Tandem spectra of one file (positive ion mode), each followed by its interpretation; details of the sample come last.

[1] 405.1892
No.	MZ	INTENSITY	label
1	93.0703	8.5	C7H9+
2	95.0496	10.9	C6H7O+
3	99.0444	12.2	C5H7O2+
4	105.0703	8.0	C8H9+
5	107.0858	8.1	C8H11+
6	109.0651	10.6	C7H9O+
7	121.0650	8.4	C8H9O+
8	123.0820	9.0
9	135.0804	10.2
10	161.0595	11.6	C10H9O2+
11	163.0752	21.9	C10H11O2+
12	167.0702	100.0	C9H11O3+
13	168.0736	11.9
14	193.0860	23.9	C11H13O3+
Annotation: Ion formula probably C22H29O7+. Retention 161 s.

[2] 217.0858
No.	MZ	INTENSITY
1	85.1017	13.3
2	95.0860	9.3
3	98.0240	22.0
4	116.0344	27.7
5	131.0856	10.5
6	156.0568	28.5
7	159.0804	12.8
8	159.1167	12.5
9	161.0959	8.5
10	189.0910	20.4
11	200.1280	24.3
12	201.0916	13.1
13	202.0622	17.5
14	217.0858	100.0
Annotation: Ion formula probably C13H13O3+. Retention 163 s.

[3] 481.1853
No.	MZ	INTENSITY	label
1	137.0242	3.5
2	137.0597	100.0	C8H9O2+
3	138.0630	10.1
4	151.0389	6.5	C8H7O3+
5	161.0596	4.0	C10H9O2+
6	181.0494	3.7
7	265.0855	9.3	C17H13O3+
8	285.1115	10.6	C17H17O4+
9	297.1117	10.8	C18H17O4+
Annotation: C27H29O8+; most likely C27H28O8 as [M+H]+. No structure assigned. Retention 164 s.

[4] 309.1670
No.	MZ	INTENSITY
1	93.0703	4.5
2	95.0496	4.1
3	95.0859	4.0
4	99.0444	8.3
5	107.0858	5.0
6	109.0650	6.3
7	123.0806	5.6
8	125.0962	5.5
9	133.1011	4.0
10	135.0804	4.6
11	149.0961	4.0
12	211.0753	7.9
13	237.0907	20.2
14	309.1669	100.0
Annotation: Small ions: 109.0650 C7H9O+, 107.0858 C8H11+, 99.0444 C5H7O2+, 95.0859 C7H11+, 95.0496 C6H7O+, 93.0703 C7H9+. Retention 166 s.

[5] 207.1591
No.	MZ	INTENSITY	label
1	83.0861	5.8	C6H11+
2	89.0602	100.0	C4H9O2+
3	90.0634	5.6
4	101.0964	13.3	C6H13O+
5	103.0545	6.7
6	121.0649	13.1
7	131.0491	7.1
8	133.0859	13.2
9	145.0283	13.0
10	149.0596	17.8
11	149.0960	7.0
12	151.0964	8.3	C6H15O4+
13	177.0545	39.4
14	191.0701	21.4
Annotation: Likely Triethylene glycol monobutyl ether, CCCCOCCOCCOCCO or a close isomer (C10H22O4, [M+H]+). Likely class: Organooxygen compounds. Retention 166 s.
Candidates for C10H22O4 [M+H]+, with the chance of each: Triethylene glycol monobutyl ether, CCCCOCCOCCOCCO: 0.26 | something else: 0.74

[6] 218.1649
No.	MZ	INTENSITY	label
1	94.0655	3.4	C6H8N+
2	100.1124	4.8	C6H14N+
3	119.0605	8.3	C7H7N2+
4	131.0855	3.1	C10H11+
5	136.0868	23.3	C7H10N3+
6	145.1011	2.2	C11H13+
7	159.0804	2.7
8	159.1166	4.1	C12H15+
9	161.0960	3.3
10	173.1322	2.2
11	189.0912	2.1
12	201.0917	3.7
13	201.1270	2.3
14	218.1650	100.0	C13H20N3+ (precursor)
Annotation: [M+H]+ of C13H19N3; a weak lead is 2-cyclohexyl-1-phenylguanidine, NC(=NC1CCCCC1)Nc1ccccc1 or something close to it. Retention 167 s.
Candidates for C13H19N3 [M+H]+, with the chance of each: 2-cyclohexyl-1-phenylguanidine, NC(=NC1CCCCC1)Nc1ccccc1: 0.35 | something else: 0.65

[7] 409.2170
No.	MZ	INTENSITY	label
1	85.0653	5.2	C5H9O+
2	93.0704	5.6	C7H9+
3	95.0496	9.2	C6H7O+
4	95.0859	5.5	C7H11+
5	99.0444	9.2	C5H7O2+
6	107.0859	7.1	C8H11+
7	109.0664	9.2
8	119.0858	4.9	C9H11+
9	123.0805	7.3
10	125.0962	7.9
11	135.0807	5.5
12	149.0981	5.0
13	391.2099	14.0	C20H32NaO6+
14	409.2204	100.0	C20H34NaO7+ (precursor)
Annotation: C20H34NaO7+; most likely C20H34O7 as [M+Na]+. No structure assigned. Retention 167 s.

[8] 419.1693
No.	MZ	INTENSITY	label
1	99.0444	7.9	C5H7O2+
2	107.0494	9.2	C7H7O+
3	167.0702	51.8	C9H11O3+
4	173.0596	17.7	C11H9O2+
5	205.0857	26.9	C12H13O3+
6	217.0856	22.3	C13H13O3+
7	247.0962	12.1	C14H15O4+
8	315.0858	58.5	C17H15O6+
9	316.0893	12.7
10	330.1093	100.0	C18H18O6+•
11	331.1130	25.4
12	343.1171	8.4	C19H19O6+
13	351.1224	9.8	C21H19O5+
14	383.1479	13.7	C22H23O6+
Annotation: Likely syringaresinol, COc1cc(C2OCC3C(c4cc(OC)c(O)c(OC)c4)OCC23)cc(OC)c1O or a close isomer (C22H26O8, [M+H]+). Retention 168 s.
Candidates for C22H26O8 [M+H]+, with the chance of each: syringaresinol, COc1cc(C2OCC3C(c4cc(OC)c(O)c(OC)c4)OCC23)cc(OC)c1O: 0.46 | something else: 0.54

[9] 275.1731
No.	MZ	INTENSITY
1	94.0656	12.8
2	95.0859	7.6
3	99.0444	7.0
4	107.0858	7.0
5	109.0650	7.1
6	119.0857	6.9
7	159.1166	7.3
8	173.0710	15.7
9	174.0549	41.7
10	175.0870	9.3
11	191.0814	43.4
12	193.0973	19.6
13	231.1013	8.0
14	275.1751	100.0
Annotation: Small ions: 119.0857 C9H11+, 109.0650 C7H9O+, 107.0858 C8H11+, 99.0444 C5H7O2+, 95.0859 C7H11+, 94.0656 C6H8N+. Retention 169 s.

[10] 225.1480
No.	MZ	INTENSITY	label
1	93.0715	17.8
2	99.0456	41.1
3	107.0858	23.1	C8H11+
4	109.0650	19.2	C7H9O+
5	109.1014	22.7	C8H13+
6	119.0857	20.2	C9H11+
7	121.1013	22.6
8	123.0806	28.9
9	137.0960	31.3	C9H13O+
10	149.0960	31.4
11	167.1065	30.1	C10H15O2+
12	189.1272	19.1	C13H17O+
13	207.1379	100.0	C13H19O2+
14	225.1465	44.6	C13H21O3+ (precursor)
Annotation: C13H21O3+; most likely C13H20O3 as [M+H]+. No structure assigned. Retention 169 s.

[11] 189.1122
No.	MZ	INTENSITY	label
1	81.0704	11.6	C6H9+
2	83.0860	32.0	C6H11+
3	97.1016	98.2	C7H13+
4	104.0345	14.6
5	105.0702	11.0	C8H9+
6	107.0858	28.0	C8H11+
7	125.0962	100.0
8	129.0700	14.0
9	131.0855	24.6
10	133.1012	25.3
11	143.0855	11.8
12	145.1011	17.5
13	149.0960	11.4
14	189.1117	39.8	C9H17O4+ (precursor)
Annotation: C9H17O4+; most likely C9H16O4 as [M+H]+. No structure assigned. This scan alone may not settle the call. Retention 170 s.
Candidates for C9H16O4 [M+H]+, with the chance of each: Azelaic acid, O=C(O)CCCCCCCC(=O)O: 0.25 | something else: 0.75

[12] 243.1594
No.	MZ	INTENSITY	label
1	81.0704	27.8	C6H9+
2	85.0653	19.6	C5H9O+
3	93.0703	34.2	C7H9+
4	95.0859	28.1	C7H11+
5	97.0652	47.8	C6H9O+
6	99.0808	46.8	C6H11O+
7	107.0858	21.9	C8H11+
8	109.0650	20.0	C7H9O+
9	123.0806	20.4
10	147.1168	18.2	C11H15+
11	165.1272	24.7	C11H17O+
12	183.1378	59.2	C11H19O2+
13	198.1850	100.0
14	207.1377	33.5	C13H19O2+
Annotation: C13H23O4+; most likely C13H22O4 as [M+H]+. No structure assigned. Retention 170 s.

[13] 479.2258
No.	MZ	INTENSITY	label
1	107.0494	100.0	C7H7O+
2	108.0540	8.9
3	121.0650	6.5	C8H9O+
4	131.0508	8.1
5	133.0648	19.2	C9H9O+
6	137.0597	12.4	C8H9O2+
7	147.0803	10.1	C10H11O+
8	149.0596	8.4	C9H9O2+
9	157.0647	5.5	C11H9O+
10	161.0960	6.1	C11H13O+
11	173.0623	7.4
12	187.1115	23.4	C13H15O+
13	281.1537	7.5	C19H21O2+
14	317.0652	23.7
Annotation: [M+H]+ of C25H34O9; a weak lead is OCC1OC(OC(CCc2ccc(O)cc2)CC(O)CCc2ccc(O)cc2)C(O)C(O)C1O or something close to it. Retention 171 s.
Candidates for C25H34O9 [M+H]+, with the chance of each: OCC1OC(OC(CCc2ccc(O)cc2)CC(O)CCc2ccc(O)cc2)C(O)C(O)C1O: 0.19 | something else: 0.81

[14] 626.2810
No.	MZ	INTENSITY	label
1	87.0446	5.6	C4H7O2+
2	97.0288	7.1	C5H5O2+
3	107.0494	100.0	C7H7O+
4	108.0527	7.7
5	115.0392	11.0	C5H7O3+
6	133.0647	63.1	C9H9O+
7	134.0681	6.6
8	149.0596	9.5	C9H9O2+
9	165.0909	6.4	C10H13O2+
10	177.0909	14.6	C11H13O2+
11	191.1065	14.5	C12H15O2+
12	297.1481	31.0	C19H21O3+
13	298.1514	8.6
14	315.1585	15.8	C19H23O4+
Annotation: [M+NH4]+ of C30H40O13; a weak lead is O=C(CCc1ccc(O)cc1)CC(CCc1ccc(O)cc1)OC1OCC(O)C(OC2OC(CO)C(O)C(O)C2O)C1O or something close to it. Likely class: Diarylheptanoids. Retention 172 s.
Candidates for C30H40O13 [M+NH4]+, with the chance of each: O=C(CCc1ccc(O)cc1)CC(CCc1ccc(O)cc1)OC1OC(CO)C(O)C(O)C1OC1OCC(O)(CO)C1O: 0.05 | O=C(CCc1ccc(O)cc1)CC(CCc1ccc(O)cc1)OC1OC(COC2OC(CO)C(O)C2O)C(O)C(O)C1O: 0.04 | O=C(CCc1ccc(O)cc1)CC(CCc1ccc(O)cc1)OC1OC(COC2OCC(O)(CO)C2O)C(O)C(O)C1O: 0.04 | O=C(CCc1ccc(O)cc1)CC(CCc1ccc(O)cc1)OC1OCC(O)C(OC2OC(CO)C(O)C(O)C2O)C1O: 0.03 | something else: 0.84

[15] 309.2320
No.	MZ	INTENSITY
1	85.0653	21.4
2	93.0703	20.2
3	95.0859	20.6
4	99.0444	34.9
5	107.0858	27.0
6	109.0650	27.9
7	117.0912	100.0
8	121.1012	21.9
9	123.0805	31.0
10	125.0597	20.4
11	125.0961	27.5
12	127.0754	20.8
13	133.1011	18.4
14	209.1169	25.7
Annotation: Small ions: 117.0912 C6H13O2+, 109.0650 C7H9O+, 107.0858 C8H11+, 99.0444 C5H7O2+, 95.0859 C7H11+, 93.0703 C7H9+, 85.0653 C5H9O+. Retention 174 s.

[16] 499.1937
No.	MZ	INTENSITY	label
1	93.0703	2.6	C7H9+
2	95.0496	3.2	C6H7O+
3	99.0444	3.4	C5H7O2+
4	107.0493	2.1	C7H7O+
5	107.0857	2.8	C8H11+
6	109.0650	3.5	C7H9O+
7	137.0597	3.2	C8H9O2+
8	139.0389	4.1	C7H7O3+
9	151.0392	2.9	C8H7O3+
10	161.0600	2.6	C10H9O2+
11	181.0494	13.4	C9H9O4+
12	182.0529	3.5
13	193.0856	2.1	C11H13O3+
14	499.1932	100.0	C25H32NaO9+ (precursor)
Annotation: Likely O=C(CCc1ccc(O)cc1)CC(CCc1ccc(O)cc1)OC1OC(CO)C(O)C(O)C1O or a close isomer (C25H32O9, [M+Na]+). Likely class: Diarylheptanoids. Another ion of the same compound would help confirm this. Retention 176 s.

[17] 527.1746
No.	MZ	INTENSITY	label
1	153.0544	5.5	C8H9O3+
2	155.0701	4.2	C8H11O3+
3	181.0493	100.0	C9H9O4+
4	182.0526	11.3
5	185.0805	13.7	C9H13O4+
6	199.0598	6.8	C9H11O5+
7	325.0912	5.7	C15H17O8+
Annotation: [M+H]+ of C24H30O13; a weak lead is COc1cc(C(=O)OCC2OC(Oc3cc(OC)c(OC)c(OC)c3)C(O)C(O)C2O)cc(OC)c1O or something close to it. Likely class: Tannins. Retention 176 s.
Candidates for C24H30O13 [M+H]+, with the chance of each: COc1cc(C(=O)OCC2OC(Oc3cc(OC)c(OC)c(OC)c3)C(O)C(O)C2O)cc(OC)c1O: 0.12 | COc1cc(OC)c(OC2OC(COC(=O)c3cc(OC)c(O)c(OC)c3)C(O)C(O)C2O)c(OC)c1 (in silico): 0.04 | something else: 0.84

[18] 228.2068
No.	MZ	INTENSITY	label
1	93.0713	12.4
2	95.0506	10.7
3	95.0859	22.0	C7H11+
4	99.0444	21.1
5	105.0338	36.8	C7H5O+
6	107.0858	12.2	C8H11+
7	109.1014	17.7	C8H13+
8	133.1012	11.5
9	149.0597	40.4
10	156.1382	100.0	C9H18NO+
11	157.1416	12.6
12	183.1491	93.7	C10H19N2O+
13	184.1549	12.7
14	193.1223	16.8
Annotation: Ion formula probably C12H26N3O+. This scan alone may not settle the call. Retention 176 s.

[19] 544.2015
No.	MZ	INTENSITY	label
1	153.0545	5.4	C8H9O3+
2	155.0701	4.0
3	181.0493	100.0	C9H9O4+
4	182.0527	11.3
5	185.0806	19.6	C9H13O4+
6	199.0599	8.4	C9H11O5+
7	325.0912	6.7	C15H17O8+
8	343.1017	4.2	C15H19O9+
Annotation: [M+NH4]+ of C24H30O13; a weak lead is COc1cc(C(=O)OCC2OC(Oc3cc(OC)c(OC)c(OC)c3)C(O)C(O)C2O)cc(OC)c1O or something close to it. Likely class: Tannins. Retention 177 s.
Candidates for C24H30O13 [M+NH4]+, with the chance of each: COc1cc(C(=O)OCC2OC(Oc3cc(OC)c(OC)c(OC)c3)C(O)C(O)C2O)cc(OC)c1O: 0.38 | something else: 0.62

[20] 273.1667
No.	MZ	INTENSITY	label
1	93.0703	0.9
2	95.0859	1.0	C7H11+
3	99.0444	1.2	C5H7O2+
4	105.0701	0.8
5	107.0494	23.0	C7H7O+
6	107.0857	0.8
7	109.0651	0.9
8	119.0857	0.9
9	123.0805	0.8
10	133.1010	0.8
11	145.1012	0.9
12	169.0494	3.7
13	233.0780	1.6
14	273.1669	100.0	C12H26NaO5+ (precursor)
Annotation: [M+Na]+ of C12H26O5; best candidate, uncertain: Tetraethyleneglycol monobutyl ether, CCCCOCCOCCOCCOCCO. Another ion of the same compound would help confirm this. Retention 177 s.

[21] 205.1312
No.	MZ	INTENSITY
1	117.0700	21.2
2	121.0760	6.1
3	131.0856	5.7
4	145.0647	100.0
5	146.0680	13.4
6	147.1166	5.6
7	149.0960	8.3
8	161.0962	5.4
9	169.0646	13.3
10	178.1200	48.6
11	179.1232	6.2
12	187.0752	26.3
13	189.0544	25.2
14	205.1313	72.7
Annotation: Ion formula probably C10H18N2NaO+. This scan alone may not settle the call. Much of the strong signal is not assigned to this ion. Retention 177 s.

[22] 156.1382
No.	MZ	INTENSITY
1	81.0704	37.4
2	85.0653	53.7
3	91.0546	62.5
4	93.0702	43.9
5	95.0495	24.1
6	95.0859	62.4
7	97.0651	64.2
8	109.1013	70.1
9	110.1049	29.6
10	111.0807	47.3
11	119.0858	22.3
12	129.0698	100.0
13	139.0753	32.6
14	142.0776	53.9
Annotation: The ion is C9H18NO+. Retention 178 s.

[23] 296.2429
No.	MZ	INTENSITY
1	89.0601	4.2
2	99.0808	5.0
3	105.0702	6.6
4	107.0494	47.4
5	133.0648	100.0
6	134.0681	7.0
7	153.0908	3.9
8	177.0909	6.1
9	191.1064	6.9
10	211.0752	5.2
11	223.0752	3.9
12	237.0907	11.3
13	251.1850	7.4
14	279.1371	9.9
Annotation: No confident match or formula. Retention 178 s.

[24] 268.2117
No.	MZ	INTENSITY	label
1	89.0602	100.0	C4H9O2+
2	95.0859	5.9	C7H11+
3	99.0444	6.9	C5H7O2+
4	101.0964	13.5	C6H13O+
5	107.0858	6.3	C8H11+
6	109.0650	6.0	C7H9O+
7	125.0961	6.3
8	133.0859	35.0
9	145.1221	18.8	C8H17O2+
10	177.1119	8.3
11	195.1225	17.7	C8H19O5+
12	233.1533	9.8
13	251.1850	55.1	C12H27O5+
14	252.1882	9.6
Annotation: [M+NH4]+ of C12H26O5; best candidate, uncertain: Tetraethyleneglycol monobutyl ether, CCCCOCCOCCOCCOCCO. Likely class: Organooxygen compounds. Retention 178 s.
Candidates for C12H26O5 [M+NH4]+, with the chance of each: Tetraethyleneglycol monobutyl ether, CCCCOCCOCCOCCOCCO: 0.65 | something else: 0.35

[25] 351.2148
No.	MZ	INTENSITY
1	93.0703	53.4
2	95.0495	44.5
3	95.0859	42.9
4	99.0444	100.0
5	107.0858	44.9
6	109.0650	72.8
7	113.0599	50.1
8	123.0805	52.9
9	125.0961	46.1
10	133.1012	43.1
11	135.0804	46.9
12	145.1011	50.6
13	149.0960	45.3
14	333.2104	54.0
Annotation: Small ions: 145.1011 C11H13+, 113.0599 C6H9O2+, 109.0650 C7H9O+, 107.0858 C8H11+, 99.0444 C5H7O2+, 95.0859 C7H11+, 95.0495 C6H7O+, 93.0703 C7H9+. Retention 178 s.

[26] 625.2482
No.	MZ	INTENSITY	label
1	155.0701	4.2	C8H11O3+
2	181.0493	100.0	C9H9O4+
3	182.0527	11.0
4	199.0598	6.5	C9H11O5+
5	265.1430	13.9	C15H21O4+
6	325.0911	4.1	C15H17O8+
7	343.1018	4.2	C15H19O9+
Annotation: [M+H]+ of C30H40O14; a weak lead is COc1cc(C(=O)OCC2OC(OC3CC4(C)COC(C)(C3)C4(O)C=CC(C)=CC(=O)O)C(O)C(O)C2O)cc(OC)c1O or something close to it. Likely class: Tannins. Retention 180 s.
Candidates for C30H40O14 [M+H]+, with the chance of each: COc1cc(C(=O)OCC2OC(OC3CC4(C)COC(C)(C3)C4(O)C=CC(C)=CC(=O)O)C(O)C(O)C2O)cc(OC)c1O: 0.64 | something else: 0.36

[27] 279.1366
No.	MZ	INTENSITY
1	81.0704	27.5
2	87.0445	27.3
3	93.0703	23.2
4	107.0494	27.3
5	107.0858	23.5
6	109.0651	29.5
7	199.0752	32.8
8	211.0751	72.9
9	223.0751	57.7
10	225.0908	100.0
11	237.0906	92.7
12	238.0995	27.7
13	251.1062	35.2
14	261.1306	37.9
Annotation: Precursor loses C2H4 to 251.1062, C3H6 to 237.0906, C4H8 to 223.0751, C5H8 to 211.0751. Small ions: 109.0651 C7H9O+, 107.0858 C8H11+, 107.0494 C7H7O+, 93.0703 C7H9+, 87.0445 C4H7O2+, 81.0704 C6H9+. Candidate ion formulas, none certain: C11H23N2O4S+, score 0.31; C14H20ClN4+, score 0.21. Retention 180 s.

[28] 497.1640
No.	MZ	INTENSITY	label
1	81.0340	3.3
2	125.0597	5.1	C7H9O2+
3	151.0389	100.0	C8H7O3+
4	152.0422	10.4
5	153.0545	5.1	C8H9O3+
6	169.0494	13.7	C8H9O4+
7	185.0807	14.0	C9H13O4+
8	275.0912	3.3
9	295.0807	8.1	C14H15O7+
Annotation: [M+H]+ of C23H28O12; a weak lead is COc1cc(C(=O)OCC2OC(Oc3cc(OC)c(OC)c(OC)c3)C(O)C(O)C2O)ccc1O or something close to it. Likely class: Tannins. Retention 180 s.
Candidates for C23H28O12 [M+H]+, with the chance of each: COc1cc(C(=O)OCC2OC(Oc3cc(OC)c(OC)c(OC)c3)C(O)C(O)C2O)ccc1O: 0.53 | something else: 0.47

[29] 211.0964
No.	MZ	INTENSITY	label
1	95.0495	4.1	C6H7O+
2	105.0338	59.0	C7H5O+ benzoyl
3	106.0371	5.9
4	107.0858	3.8
5	149.0596	100.0	C9H9O2+ (piece *CCOC(=O)c1ccccc1)
6	150.0630	12.2
7	153.0908	3.6
Annotation: [M+H]+ of C11H14O4, probably 2-(2-Hydroxyethoxy)ethyl benzoate, O=C(OCCOCCO)c1ccccc1. Likely class: Benzene and substituted derivatives. Retention 182 s.
Candidates for C11H14O4 [M+H]+, with the chance of each: 2-(2-Hydroxyethoxy)ethyl benzoate, O=C(OCCOCCO)c1ccccc1: 0.75 | something else: 0.25

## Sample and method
Study organism: Bike
Instrument: Q Exactive
Study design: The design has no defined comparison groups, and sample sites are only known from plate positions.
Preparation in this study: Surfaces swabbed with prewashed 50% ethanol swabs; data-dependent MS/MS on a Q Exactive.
Run details: extract: 50% ethanol swab; material: swab of bike, helmet or lock surface; setting: bike and helmet surfaces
Study: Wide MS Course Human Habitat Group 1
